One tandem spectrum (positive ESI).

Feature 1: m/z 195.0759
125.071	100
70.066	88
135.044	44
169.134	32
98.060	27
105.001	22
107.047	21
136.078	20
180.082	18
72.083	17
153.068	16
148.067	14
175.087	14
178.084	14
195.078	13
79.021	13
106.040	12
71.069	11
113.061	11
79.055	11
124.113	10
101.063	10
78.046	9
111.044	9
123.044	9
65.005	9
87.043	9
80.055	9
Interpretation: Likely formula C9H10N2O3 ([M+H]+, ion C9H11N2O3+). Observed at 45 s.
Assigned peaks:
  70.066 C4H8N+
  79.055 C6H7+
  98.060 C5H8NO+ loss of C4H3NO2
  111.044 C6H7O2+ loss of C3H4N2O
  113.061 C6H9O2+ loss of C3H2N2O
  123.044 C7H7O2+ loss of C2H4N2O
  125.071 C6H9N2O+ loss of C3H2O2
  135.044 C8H7O2+ loss of CH4N2O
  195.078 C9H11N2O3+ (precursor)

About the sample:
Organism or sample type: Penicillium chrysogenum
Acquired on: impact II
Preparation in this study: Fungal extracts analyzed on a Bruker Impact II QTOF mass spectrometer.
Study design: A set of extracts from Amazonian fungal strains (endophytes, soil and sediment fungi) analyzed by LC-MS on an Impact II instrument. Runs are different species, with no treatment groups.
Sample metadata: material: fungal extract
Data set: Set of Amazonian fungal strains part 3
MassIVE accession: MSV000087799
